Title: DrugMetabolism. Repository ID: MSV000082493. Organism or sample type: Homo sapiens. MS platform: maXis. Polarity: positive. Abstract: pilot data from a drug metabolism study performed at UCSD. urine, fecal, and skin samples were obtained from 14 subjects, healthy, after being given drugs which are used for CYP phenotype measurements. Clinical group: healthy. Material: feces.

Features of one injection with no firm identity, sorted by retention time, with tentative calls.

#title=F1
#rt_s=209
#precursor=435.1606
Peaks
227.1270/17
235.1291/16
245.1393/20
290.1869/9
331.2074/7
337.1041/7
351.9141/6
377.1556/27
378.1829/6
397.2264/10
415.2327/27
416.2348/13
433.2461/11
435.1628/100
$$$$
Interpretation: Best ion formula, uncertain: C20H28NaO9+. This scan alone may not settle the call.

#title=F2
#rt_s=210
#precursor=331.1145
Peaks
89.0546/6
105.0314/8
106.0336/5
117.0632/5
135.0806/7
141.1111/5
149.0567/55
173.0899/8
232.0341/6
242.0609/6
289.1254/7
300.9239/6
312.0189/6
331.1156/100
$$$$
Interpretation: Best ion formula, uncertain: C18H19O6+. This scan alone may not settle the call.

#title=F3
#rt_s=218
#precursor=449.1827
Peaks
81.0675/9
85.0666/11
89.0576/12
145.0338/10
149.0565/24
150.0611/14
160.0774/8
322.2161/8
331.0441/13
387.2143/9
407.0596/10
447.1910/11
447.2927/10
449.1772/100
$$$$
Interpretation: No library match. No formula scored well. Small ions: 89.0576 C4H9O2+. Often a marker: 89.0576 (polyethylene glycol unit); isomers are possible.

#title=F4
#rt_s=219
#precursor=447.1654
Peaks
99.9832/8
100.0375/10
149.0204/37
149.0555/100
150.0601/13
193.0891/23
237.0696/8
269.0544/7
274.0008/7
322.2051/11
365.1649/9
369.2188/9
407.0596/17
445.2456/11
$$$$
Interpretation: Best ion formula, uncertain: C23H27O9+. This scan alone may not settle the call. Much of the strong signal is not assigned to this ion.

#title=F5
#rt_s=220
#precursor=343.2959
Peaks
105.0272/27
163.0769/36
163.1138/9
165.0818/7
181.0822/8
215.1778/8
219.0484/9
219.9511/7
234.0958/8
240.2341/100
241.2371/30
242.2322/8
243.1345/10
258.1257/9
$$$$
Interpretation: Best ion formula, uncertain: C19H39N2O3+.

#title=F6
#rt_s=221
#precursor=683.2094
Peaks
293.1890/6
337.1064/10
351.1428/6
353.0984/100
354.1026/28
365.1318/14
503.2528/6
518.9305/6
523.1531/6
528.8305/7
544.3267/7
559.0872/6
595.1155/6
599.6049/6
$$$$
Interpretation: Best ion formula, uncertain: C36H36NaO12+.

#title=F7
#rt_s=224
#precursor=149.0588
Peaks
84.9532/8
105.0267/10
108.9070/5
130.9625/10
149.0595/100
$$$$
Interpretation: Best ion formula, uncertain: C9H9O2+. Possibly formed in the source.

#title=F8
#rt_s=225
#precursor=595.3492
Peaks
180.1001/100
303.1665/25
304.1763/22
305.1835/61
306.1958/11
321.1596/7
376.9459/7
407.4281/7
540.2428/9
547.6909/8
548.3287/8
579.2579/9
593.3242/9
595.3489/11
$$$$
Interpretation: Best ion formula, uncertain: C33H47N4O6+. This scan alone may not settle the call.

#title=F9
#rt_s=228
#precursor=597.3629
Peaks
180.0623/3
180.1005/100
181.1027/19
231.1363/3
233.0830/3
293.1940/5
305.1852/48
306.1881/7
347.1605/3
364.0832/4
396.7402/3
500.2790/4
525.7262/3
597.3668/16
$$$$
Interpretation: Tentatively Stercobilinogen, CCC1C(=O)NC(Cc2[nH]c(Cc3[nH]c(CC4NC(=O)C(C)C4CC)c(C)c3CCC(=O)O)c(CCC(=O)O)c2C)C1C (C33H48N4O6, [M+H]+).
Structure candidates for C33H48N4O6 [M+H]+, most likely first: Stercobilinogen, CCC1C(=O)NC(Cc2[nH]c(Cc3[nH]c(CC4NC(=O)C(C)C4CC)c(C)c3CCC(=O)O)c(CCC(=O)O)c2C)C1C, p=0.69; something else, p=0.31

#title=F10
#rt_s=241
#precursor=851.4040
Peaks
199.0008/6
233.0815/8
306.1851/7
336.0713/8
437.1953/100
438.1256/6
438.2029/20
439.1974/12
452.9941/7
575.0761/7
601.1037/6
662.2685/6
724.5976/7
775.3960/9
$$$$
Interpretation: Best ion formula, uncertain: C48H60NaO12+. This scan alone may not settle the call.

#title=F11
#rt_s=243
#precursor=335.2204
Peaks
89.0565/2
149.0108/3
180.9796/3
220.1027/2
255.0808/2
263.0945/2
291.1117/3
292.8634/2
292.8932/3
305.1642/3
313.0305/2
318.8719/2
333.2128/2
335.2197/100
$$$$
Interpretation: Best ion formula, uncertain: C18H32NaO4+. This scan alone may not settle the call.

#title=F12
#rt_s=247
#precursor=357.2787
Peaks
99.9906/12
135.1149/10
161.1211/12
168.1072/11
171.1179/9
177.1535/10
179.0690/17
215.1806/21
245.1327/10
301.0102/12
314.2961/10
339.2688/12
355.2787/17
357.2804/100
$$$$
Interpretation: Best ion formula, uncertain: C24H37O2+.

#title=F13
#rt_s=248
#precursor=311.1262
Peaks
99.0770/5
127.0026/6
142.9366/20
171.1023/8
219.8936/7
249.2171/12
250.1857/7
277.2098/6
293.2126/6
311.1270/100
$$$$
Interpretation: Best ion formula, uncertain: C19H19O4+. The call may need more than this one scan.

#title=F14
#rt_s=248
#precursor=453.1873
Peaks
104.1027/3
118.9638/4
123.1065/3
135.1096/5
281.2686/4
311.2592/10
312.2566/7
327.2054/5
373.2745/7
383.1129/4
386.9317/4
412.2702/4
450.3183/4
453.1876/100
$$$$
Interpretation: Best ion formula, uncertain: C24H30NaO7+. This ion alone may not settle the call.

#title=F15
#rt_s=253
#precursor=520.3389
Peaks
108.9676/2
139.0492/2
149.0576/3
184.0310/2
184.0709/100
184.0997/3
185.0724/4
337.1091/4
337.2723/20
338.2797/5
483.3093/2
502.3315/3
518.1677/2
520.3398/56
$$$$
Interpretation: C26H51NO7P+; most likely C26H50NO7P as [M+H]+. No structure assigned.
